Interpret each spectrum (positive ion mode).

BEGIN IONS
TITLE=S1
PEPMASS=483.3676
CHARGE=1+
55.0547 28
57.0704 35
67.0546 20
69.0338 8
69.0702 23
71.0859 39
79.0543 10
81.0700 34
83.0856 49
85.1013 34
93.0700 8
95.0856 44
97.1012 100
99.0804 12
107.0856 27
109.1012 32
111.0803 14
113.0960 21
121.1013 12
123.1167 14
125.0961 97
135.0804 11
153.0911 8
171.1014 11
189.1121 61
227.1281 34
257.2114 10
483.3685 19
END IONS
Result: Formula candidates: C28H51O6+ (95% of fragment height). Top candidate: [M+H]+ of C28H50O6. If C28H51O6+: assigned ions: 257.2114 C15H29O3+, 227.1281 C12H19O4+, 189.1121 C9H17O4+, 171.1014 C9H15O3+, 153.0911 C9H13O2+, 123.1167 C9H15+, 113.0960 C7H13O+, 111.0803 C7H11O+, 109.1012 C8H13+, 107.0856 C8H11+, 99.0804 C6H11O+, 97.1012 C7H13+, 95.0856 C7H11+, 93.0700 C7H9+, 85.1013 C6H13+, 83.0856 C6H11+, 81.0700 C6H9+, 79.0543 C6H7+, 71.0859 C5H11+, 69.0702 C5H9+, 69.0338 C4H5O+, 67.0546 C5H7+, 57.0704 C4H9+, 55.0547 C4H7+. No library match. Observed at 6.7 min.

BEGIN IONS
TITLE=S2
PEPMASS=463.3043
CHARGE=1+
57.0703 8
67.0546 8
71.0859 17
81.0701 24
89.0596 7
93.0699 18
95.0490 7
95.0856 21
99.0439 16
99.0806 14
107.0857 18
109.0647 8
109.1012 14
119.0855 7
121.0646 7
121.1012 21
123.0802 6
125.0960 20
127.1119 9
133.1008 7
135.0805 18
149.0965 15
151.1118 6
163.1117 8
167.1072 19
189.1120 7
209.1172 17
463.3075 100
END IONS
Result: Best ion formula, uncertain: C27H43O6+. A better scan would help confirm this. Estimated probability 0.85. Observed at 6.7 min.
Assigned peaks: 57.0703: C4H9+; 67.0546: C5H7+; 71.0859: C5H11+; 81.0701: C6H9+; 93.0699: C7H9+; 95.0490: C6H7O+; 95.0856: C7H11+; 99.0439: C5H7O2+; 99.0806: C6H11O+; 107.0857: C8H11+; 109.0647: C7H9O+; 109.1012: C8H13+; 119.0855: C9H11+; 121.0646: C8H9O+; 127.1119: C8H15O+; 133.1008: C10H13+; 149.0965: C10H13O+; 151.1118: C10H15O+; 163.1117: C11H15O+; 167.1072: C10H15O2+; 189.1120: C9H17O4+; 209.1172: C12H17O3+; 463.3075: C27H43O6+ (precursor)

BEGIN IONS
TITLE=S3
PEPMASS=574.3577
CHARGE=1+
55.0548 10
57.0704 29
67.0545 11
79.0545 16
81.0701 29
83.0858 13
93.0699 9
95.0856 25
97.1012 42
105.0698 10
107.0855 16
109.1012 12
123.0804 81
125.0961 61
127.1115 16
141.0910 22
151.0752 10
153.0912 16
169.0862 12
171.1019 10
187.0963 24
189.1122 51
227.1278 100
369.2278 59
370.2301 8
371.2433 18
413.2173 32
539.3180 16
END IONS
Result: Best ion formula, uncertain: C29H52NO10+. Observed at 6.7 min.
Assigned peaks: 55.0548: C4H7+; 57.0704: C4H9+; 67.0545: C5H7+; 79.0545: C6H7+; 81.0701: C6H9+; 83.0858: C6H11+; 93.0699: C7H9+; 95.0856: C7H11+; 97.1012: C7H13+; 105.0698: C8H9+; 107.0855: C8H11+; 109.1012: C8H13+; 127.1115: C8H15O+; 141.0910: C8H13O2+; 151.0752: C9H11O2+; 153.0912: C9H13O2+; 169.0862: C9H13O3+; 171.1019: C9H15O3+; 187.0963: C9H15O4+; 189.1122: C9H17O4+; 227.1278: C12H19O4+; 369.2278: C20H33O6+; 371.2433: C20H35O6+; 413.2173: C21H33O8+

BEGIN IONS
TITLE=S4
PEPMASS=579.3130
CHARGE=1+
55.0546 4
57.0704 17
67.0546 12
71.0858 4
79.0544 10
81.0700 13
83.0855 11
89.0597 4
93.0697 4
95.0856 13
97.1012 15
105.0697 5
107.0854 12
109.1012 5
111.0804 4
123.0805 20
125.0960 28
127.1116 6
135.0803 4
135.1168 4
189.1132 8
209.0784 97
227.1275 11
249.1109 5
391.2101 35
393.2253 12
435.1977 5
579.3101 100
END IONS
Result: Small ions: 127.1116 C8H15O+, 109.1012 C8H13+, 107.0854 C8H11+, 97.1012 C7H13+, 95.0856 C7H11+, 83.0855 C6H11+, 81.0700 C6H9+, 79.0544 C6H7+, 67.0546 C5H7+. Formula candidates: C29H48NaO10+ (88% of fragment height). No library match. Observed at 6.7 min.

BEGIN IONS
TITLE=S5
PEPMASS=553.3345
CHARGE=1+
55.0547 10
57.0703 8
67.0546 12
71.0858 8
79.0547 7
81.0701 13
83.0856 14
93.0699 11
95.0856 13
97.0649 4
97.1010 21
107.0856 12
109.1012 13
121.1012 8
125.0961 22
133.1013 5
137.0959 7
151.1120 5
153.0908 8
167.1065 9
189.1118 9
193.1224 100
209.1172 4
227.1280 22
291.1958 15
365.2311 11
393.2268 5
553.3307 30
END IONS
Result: Best ion formula, uncertain: C28H50NaO9+. Observed at 6.7 min.
Assigned peaks: 55.0547: C4H7+; 57.0703: C4H9+; 67.0546: C5H7+; 71.0858: C5H11+; 79.0547: C6H7+; 81.0701: C6H9+; 83.0856: C6H11+; 93.0699: C7H9+; 95.0856: C7H11+; 97.1010: C7H13+; 107.0856: C8H11+; 109.1012: C8H13+; 133.1013: C10H13+; 137.0959: C9H13O+; 151.1120: C10H15O+; 153.0908: C9H13O2+; 167.1065: C10H15O2+; 189.1118: C9H17O4+; 193.1224: C12H17O2+; 209.1172: C12H17O3+; 227.1280: C12H19O4+; 291.1958: C18H27O3+; 365.2311: C21H33O5+; 553.3307: C28H50NaO9+ (precursor)

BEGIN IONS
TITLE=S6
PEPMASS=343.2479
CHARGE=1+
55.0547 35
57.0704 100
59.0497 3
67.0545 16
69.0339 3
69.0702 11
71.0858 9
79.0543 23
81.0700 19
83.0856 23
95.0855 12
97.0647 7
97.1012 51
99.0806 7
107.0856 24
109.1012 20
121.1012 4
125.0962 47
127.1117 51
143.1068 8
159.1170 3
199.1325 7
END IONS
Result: Best ion formula, uncertain: C19H35O5+. A better scan would help confirm this. Estimated probability 0.90. Observed at 6.8 min.
Assigned peaks: 55.0547: C4H7+; 57.0704: C4H9+; 67.0545: C5H7+; 69.0702: C5H9+; 71.0858: C5H11+; 79.0543: C6H7+; 81.0700: C6H9+; 83.0856: C6H11+; 95.0855: C7H11+; 97.0647: C6H9O+; 97.1012: C7H13+; 99.0806: C6H11O+; 107.0856: C8H11+; 109.1012: C8H13+; 127.1117: C8H15O+; 143.1068: C8H15O2+; 199.1325: C11H19O3+

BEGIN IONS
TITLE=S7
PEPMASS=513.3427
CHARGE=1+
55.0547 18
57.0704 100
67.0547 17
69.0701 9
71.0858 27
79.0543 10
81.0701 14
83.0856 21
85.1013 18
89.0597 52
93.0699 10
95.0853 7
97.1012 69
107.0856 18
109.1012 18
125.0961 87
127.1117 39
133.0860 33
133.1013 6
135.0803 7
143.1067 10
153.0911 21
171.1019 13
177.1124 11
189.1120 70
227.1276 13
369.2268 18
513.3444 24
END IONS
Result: Best ion formula, uncertain: C28H49O8+. Another ion of the same compound would help confirm this. Estimated probability 0.76. Observed at 6.8 min.
Assigned peaks: 55.0547: C4H7+; 57.0704: C4H9+; 67.0547: C5H7+; 69.0701: C5H9+; 71.0858: C5H11+; 79.0543: C6H7+; 81.0701: C6H9+; 83.0856: C6H11+; 85.1013: C6H13+; 93.0699: C7H9+; 95.0853: C7H11+; 97.1012: C7H13+; 107.0856: C8H11+; 109.1012: C8H13+; 127.1117: C8H15O+; 133.1013: C10H13+; 143.1067: C8H15O2+; 153.0911: C9H13O2+; 171.1019: C9H15O3+; 189.1120: C9H17O4+; 227.1276: C12H19O4+; 369.2268: C20H33O6+; 513.3444: C28H49O8+ (precursor)

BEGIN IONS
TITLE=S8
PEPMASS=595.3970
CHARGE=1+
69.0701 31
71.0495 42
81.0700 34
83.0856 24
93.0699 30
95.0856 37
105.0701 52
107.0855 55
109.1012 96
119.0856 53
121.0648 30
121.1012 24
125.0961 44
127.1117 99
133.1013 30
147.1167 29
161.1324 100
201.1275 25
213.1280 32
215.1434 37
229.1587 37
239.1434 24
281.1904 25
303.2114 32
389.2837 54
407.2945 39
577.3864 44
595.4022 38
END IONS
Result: Best ion formula, uncertain: C37H55O6+. A better scan would help confirm this. Estimated probability 0.76. Observed at 6.8 min.
Assigned peaks: 69.0701: C5H9+; 71.0495: C4H7O+; 81.0700: C6H9+; 83.0856: C6H11+; 93.0699: C7H9+; 95.0856: C7H11+; 105.0701: C8H9+; 107.0855: C8H11+; 109.1012: C8H13+; 119.0856: C9H11+; 121.0648: C8H9O+; 127.1117: C8H15O+; 133.1013: C10H13+; 147.1167: C11H15+; 161.1324: C12H17+; 201.1275: C14H17O+; 213.1280: C15H17O+; 215.1434: C15H19O+; 229.1587: C16H21O+; 239.1434: C17H19O+; 281.1904: C20H25O+; 303.2114: C23H27+; 389.2837: C28H37O+; 407.2945: C28H39O2+; 595.4022: C37H55O6+ (precursor)

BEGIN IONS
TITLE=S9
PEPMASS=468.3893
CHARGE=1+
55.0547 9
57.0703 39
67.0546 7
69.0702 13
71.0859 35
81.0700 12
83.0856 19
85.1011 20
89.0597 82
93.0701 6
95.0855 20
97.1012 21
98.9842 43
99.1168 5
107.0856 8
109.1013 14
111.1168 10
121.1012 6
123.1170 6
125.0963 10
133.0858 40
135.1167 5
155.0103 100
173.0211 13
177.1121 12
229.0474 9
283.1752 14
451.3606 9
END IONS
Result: C24H54NO7+; most likely C24H50O7 as [M+NH4]+. No structure assigned. Class: Organooxygen compounds. Estimated probability 0.79. Observed at 6.8 min.
Assigned peaks: 55.0547: C4H7+; 57.0703: C4H9+; 67.0546: C5H7+; 69.0702: C5H9+; 71.0859: C5H11+; 81.0700: C6H9+; 83.0856: C6H11+; 85.1011: C6H13+; 93.0701: C7H9+; 95.0855: C7H11+; 97.1012: C7H13+; 99.1168: C7H15+; 107.0856: C8H11+; 109.1013: C8H13+; 111.1168: C8H15+; 123.1170: C9H15+; 135.1167: C10H15+; 283.1752: C12H27O7+
Ranked candidates for C24H50O7 [M+NH4]+: 0.16 Hexaethylene glycol monododecyl ether, CCCCCCCCCCCCOCCOCCOCCOCCOCCOCCO; 0.06 CCCCCCCC(CCCC)OCCOCCOCCOCCOCCOCCO; 0.05 CCCCCCCCCCC(C)OCCOCCOCCOCCOCCOCCO (in silico); 0.73 not listed

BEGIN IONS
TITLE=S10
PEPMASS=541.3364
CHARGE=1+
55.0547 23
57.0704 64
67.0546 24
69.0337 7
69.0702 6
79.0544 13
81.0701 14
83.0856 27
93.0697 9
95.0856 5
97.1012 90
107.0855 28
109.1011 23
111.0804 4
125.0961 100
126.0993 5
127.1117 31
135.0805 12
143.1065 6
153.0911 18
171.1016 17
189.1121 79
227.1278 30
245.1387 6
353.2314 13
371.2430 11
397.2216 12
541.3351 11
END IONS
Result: Best ion formula, uncertain: C29H49O9+. Estimated probability 0.59. Observed at 6.8 min.
Assigned peaks: 55.0547: C4H7+; 57.0704: C4H9+; 67.0546: C5H7+; 69.0337: C4H5O+; 69.0702: C5H9+; 79.0544: C6H7+; 81.0701: C6H9+; 83.0856: C6H11+; 93.0697: C7H9+; 95.0856: C7H11+; 97.1012: C7H13+; 107.0855: C8H11+; 109.1011: C8H13+; 111.0804: C7H11O+; 127.1117: C8H15O+; 143.1065: C8H15O2+; 153.0911: C9H13O2+; 171.1016: C9H15O3+; 189.1121: C9H17O4+; 227.1278: C12H19O4+; 245.1387: C12H21O5+; 353.2314: C20H33O5+; 371.2430: C20H35O6+; 397.2216: C21H33O7+; 541.3351: C29H49O9+ (precursor)

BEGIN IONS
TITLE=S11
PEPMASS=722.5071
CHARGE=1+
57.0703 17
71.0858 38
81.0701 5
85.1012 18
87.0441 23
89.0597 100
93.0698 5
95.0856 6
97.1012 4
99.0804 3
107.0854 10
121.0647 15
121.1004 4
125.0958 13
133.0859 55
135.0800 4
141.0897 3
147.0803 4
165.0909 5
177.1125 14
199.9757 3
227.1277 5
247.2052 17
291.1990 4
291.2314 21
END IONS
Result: [M+NH4]+ of C37H68O12; a weak lead is CCCCCCCCCc1ccc(OCCOCCOCCOCCOCCOCCOCCOCCOCCOCCOCCO)cc1 or something close to it. Class: Phenol ethers. Estimated probability 0.52. Observed at 6.8 min.
Assigned peaks: 57.0703: C4H9+; 71.0858: C5H11+; 81.0701: C6H9+; 85.1012: C6H13+; 87.0441: C4H7O2+; 89.0597: C4H9O2+; 93.0698: C7H9+; 95.0856: C7H11+; 97.1012: C7H13+; 107.0854: C8H11+; 121.0647: C8H9O+; 133.0859: C6H13O3+; 165.0909: C10H13O2+; 177.1125: C8H17O4+; 227.1277: C12H19O4+; 247.2052: C17H27O+; 291.2314: C19H31O2+
Ranked candidates for C37H68O12 [M+NH4]+: 0.37 CCCCCCCCCc1ccc(OCCOCCOCCOCCOCCOCCOCCOCCOCCOCCOCCO)cc1; 0.11 CCCCCCC(C)(C)c1ccc(OCCOCCOCCOCCOCCOCCOCCOCCOCCOCCOCCO)cc1; 0.06 CCC(C)CCC(CC)c1ccc(OCCOCCOCCOCCOCCOCCOCCOCCOCCOCCOCCO)cc1; 0.46 not listed

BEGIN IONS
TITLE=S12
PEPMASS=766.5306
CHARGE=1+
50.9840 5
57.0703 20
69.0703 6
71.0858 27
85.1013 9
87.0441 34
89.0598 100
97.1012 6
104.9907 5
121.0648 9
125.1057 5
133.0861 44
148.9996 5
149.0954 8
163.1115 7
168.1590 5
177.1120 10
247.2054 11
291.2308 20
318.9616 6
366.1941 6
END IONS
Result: [M+NH4]+ of C39H72O13; a weak lead is CCCCCCCCCc1ccc(OCCOCCOCCOCCOCCOCCOCCOCCOCCOCCOCCOCCO)cc1 or something close to it. Class: Phenol ethers. Estimated probability 0.53. Observed at 6.8 min.
Assigned peaks: 57.0703: C4H9+; 69.0703: C5H9+; 71.0858: C5H11+; 85.1013: C6H13+; 87.0441: C4H7O2+; 89.0598: C4H9O2+; 97.1012: C7H13+; 121.0648: C8H9O+; 133.0861: C6H13O3+; 149.0954: C10H13O+; 163.1115: C11H15O+; 177.1120: C8H17O4+; 247.2054: C17H27O+
Ranked candidates for C39H72O13 [M+NH4]+: 0.34 CCCCCCCCCc1ccc(OCCOCCOCCOCCOCCOCCOCCOCCOCCOCCOCCOCCO)cc1; 0.10 CCCCCCC(C)(C)c1ccc(OCCOCCOCCOCCOCCOCCOCCOCCOCCOCCOCCOCCO)cc1; 0.06 CCC(C)CCC(CC)c1ccc(OCCOCCOCCOCCOCCOCCOCCOCCOCCOCCOCCOCCO)cc1; 0.03 CCCCC(CCCC)c1ccc(OCCOCCOCCOCCOCCOCCOCCOCCOCCOCCOCCOCCO)cc1; 0.47 not listed

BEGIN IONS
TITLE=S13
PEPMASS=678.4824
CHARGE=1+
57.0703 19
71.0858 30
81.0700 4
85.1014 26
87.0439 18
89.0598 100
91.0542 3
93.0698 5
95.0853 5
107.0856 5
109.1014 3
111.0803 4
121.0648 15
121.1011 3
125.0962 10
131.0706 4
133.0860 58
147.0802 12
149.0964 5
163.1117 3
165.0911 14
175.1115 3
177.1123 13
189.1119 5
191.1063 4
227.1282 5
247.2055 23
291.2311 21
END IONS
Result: Small ions: 165.0911 C10H13O2+, 147.0802 C10H11O+, 133.0860 C6H13O3+, 121.0648 C8H9O+, 89.0598 C4H9O2+, 87.0439 C4H7O2+, 85.1014 C6H13+, 71.0858 C5H11+, 57.0703 C4H9+. Possible markers: 133.0860 (polyethylene glycol unit), 89.0598 (polyethylene glycol unit). No confident formula. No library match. Observed at 6.8 min.

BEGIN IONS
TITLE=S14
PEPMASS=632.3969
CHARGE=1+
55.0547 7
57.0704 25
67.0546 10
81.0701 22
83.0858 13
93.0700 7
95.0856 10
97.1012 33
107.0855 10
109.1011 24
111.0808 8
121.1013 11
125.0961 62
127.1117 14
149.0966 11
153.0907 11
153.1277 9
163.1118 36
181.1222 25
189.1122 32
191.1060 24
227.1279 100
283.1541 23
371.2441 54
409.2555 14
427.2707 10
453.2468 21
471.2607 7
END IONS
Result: Best ion formula, uncertain: C32H58NO11+. Observed at 6.8 min.
Assigned peaks: 55.0547: C4H7+; 57.0704: C4H9+; 67.0546: C5H7+; 81.0701: C6H9+; 83.0858: C6H11+; 93.0700: C7H9+; 95.0856: C7H11+; 97.1012: C7H13+; 107.0855: C8H11+; 109.1011: C8H13+; 111.0808: C7H11O+; 127.1117: C8H15O+; 149.0966: C10H13O+; 153.0907: C9H13O2+; 153.1277: C10H17O+; 163.1118: C11H15O+; 181.1222: C11H17O2+; 189.1122: C9H17O4+; 191.1060: C12H15O2+; 227.1279: C12H19O4+; 283.1541: C15H23O5+

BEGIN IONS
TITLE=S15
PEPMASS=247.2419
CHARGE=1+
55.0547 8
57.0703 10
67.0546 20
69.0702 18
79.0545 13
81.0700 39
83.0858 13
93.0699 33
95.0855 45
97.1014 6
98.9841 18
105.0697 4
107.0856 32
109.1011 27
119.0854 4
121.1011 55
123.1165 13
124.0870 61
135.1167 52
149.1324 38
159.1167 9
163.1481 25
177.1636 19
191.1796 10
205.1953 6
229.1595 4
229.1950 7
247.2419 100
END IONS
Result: Composition C18H31+; not identified further. Estimated probability 1.00. Observed at 6.8 min.
Assigned peaks: 55.0547: C4H7+; 57.0703: C4H9+; 67.0546: C5H7+; 69.0702: C5H9+; 79.0545: C6H7+; 81.0700: C6H9+; 83.0858: C6H11+; 93.0699: C7H9+; 95.0855: C7H11+; 97.1014: C7H13+; 105.0697: C8H9+; 107.0856: C8H11+; 109.1011: C8H13+; 119.0854: C9H11+; 123.1165: C9H15+; 135.1167: C10H15+; 149.1324: C11H17+; 163.1481: C12H19+; 177.1636: C13H21+; 191.1796: C14H23+; 205.1953: C15H25+; 247.2419: C18H31+ (precursor)

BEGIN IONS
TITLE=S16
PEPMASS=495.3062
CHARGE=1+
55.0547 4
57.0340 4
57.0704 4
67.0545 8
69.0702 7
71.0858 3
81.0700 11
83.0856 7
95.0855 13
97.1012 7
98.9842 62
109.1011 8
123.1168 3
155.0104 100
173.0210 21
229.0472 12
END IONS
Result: C24H48O8P+; most likely C24H47O8P as [M+H]+. No structure assigned. Class: Glycerophospholipids. Estimated probability 0.99. Observed at 6.8 min.
Assigned peaks: 55.0547: C4H7+; 67.0545: C5H7+; 69.0702: C5H9+; 81.0700: C6H9+; 83.0856: C6H11+; 95.0855: C7H11+; 97.1012: C7H13+; 98.9842: H4O4P+; 109.1011: C8H13+; 155.0104: C3H8O5P+; 173.0210: C3H10O6P+; 229.0472: C6H14O7P+

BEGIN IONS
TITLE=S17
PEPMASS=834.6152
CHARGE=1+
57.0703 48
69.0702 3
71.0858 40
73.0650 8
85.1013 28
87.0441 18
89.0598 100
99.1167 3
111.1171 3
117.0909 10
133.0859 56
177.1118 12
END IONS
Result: C41H88NO15+; most likely C41H84O15 as [M+NH4]+. No structure assigned. Class: Organooxygen compounds. Estimated probability 0.83. Observed at 6.9 min.
Assigned peaks: 57.0703: C4H9+; 71.0858: C5H11+; 73.0650: C4H9O+; 85.1013: C6H13+; 87.0441: C4H7O2+; 89.0598: C4H9O2+; 117.0909: C6H13O2+; 133.0859: C6H13O3+; 177.1118: C8H17O4+
Ranked candidates for C41H84O15 [M+NH4]+: 0.28 CCCCCCCCCCCCCOCCOCCOCCOCCOCCOCCOCCOCCOCCOCCOCCOCCOCCOCCO; 0.06 CC(C)CCCCCCCCCCOCCOCCOCCOCCOCCOCCOCCOCCOCCOCCOCCOCCOCCOCCO; 0.66 not listed

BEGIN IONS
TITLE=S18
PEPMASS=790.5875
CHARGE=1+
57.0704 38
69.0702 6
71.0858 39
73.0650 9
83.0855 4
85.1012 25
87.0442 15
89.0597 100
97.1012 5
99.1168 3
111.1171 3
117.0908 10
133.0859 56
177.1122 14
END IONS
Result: C39H84NO14+; most likely C39H80O14 as [M+NH4]+. No structure assigned. Class: Organooxygen compounds. Estimated probability 0.90. Observed at 6.9 min.
Assigned peaks: 57.0704: C4H9+; 69.0702: C5H9+; 71.0858: C5H11+; 73.0650: C4H9O+; 83.0855: C6H11+; 85.1012: C6H13+; 87.0442: C4H7O2+; 89.0597: C4H9O2+; 97.1012: C7H13+; 117.0908: C6H13O2+; 133.0859: C6H13O3+; 177.1122: C8H17O4+
Ranked candidates for C39H80O14 [M+NH4]+: 0.26 CCCCCCCCCCCCCOCCOCCOCCOCCOCCOCCOCCOCCOCCOCCOCCOCCOCCO; 0.05 CC(C)CCCCCCCCCCOCCOCCOCCOCCOCCOCCOCCOCCOCCOCCOCCOCCOCCO; 0.69 not listed

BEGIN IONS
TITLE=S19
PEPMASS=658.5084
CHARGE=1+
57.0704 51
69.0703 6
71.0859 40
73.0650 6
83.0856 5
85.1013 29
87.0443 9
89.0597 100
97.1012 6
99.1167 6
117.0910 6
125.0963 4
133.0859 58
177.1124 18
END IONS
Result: [M+NH4]+ of C33H68O11; a weak lead is C13-Alcohol-10-ethoxylate, CCCCCCCCCCCCCOCCOCCOCCOCCOCCOCCOCCOCCOCCOCCO or something close to it. Class: Organooxygen compounds. Estimated probability 0.52. Observed at 6.9 min.
Assigned peaks: 57.0704: C4H9+; 69.0703: C5H9+; 71.0859: C5H11+; 73.0650: C4H9O+; 83.0856: C6H11+; 85.1013: C6H13+; 87.0443: C4H7O2+; 89.0597: C4H9O2+; 97.1012: C7H13+; 99.1167: C7H15+; 117.0910: C6H13O2+; 133.0859: C6H13O3+; 177.1124: C8H17O4+
Ranked candidates for C33H68O11 [M+NH4]+: 0.38 C13-Alcohol-10-ethoxylate, CCCCCCCCCCCCCOCCOCCOCCOCCOCCOCCOCCOCCOCCOCCO; 0.04 CC(C)CCCCCCCCCCOCCOCCOCCOCCOCCOCCOCCOCCOCCOCCO; 0.58 not listed

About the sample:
Organism: Homo sapiens
Acquired on: Q Exactive
Study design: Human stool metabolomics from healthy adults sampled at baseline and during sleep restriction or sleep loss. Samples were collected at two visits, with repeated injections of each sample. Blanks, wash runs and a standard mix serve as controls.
Sample: method: C18 reverse phase, positive mode, Q Exactive; material: stool; extract: ethanol-water (9:1); treatment: sleep restriction/sleep loss; time: visit 2
Data set: ONR Primary - Stool
Tags: metabolomics, GNPS, Humans, Sleep
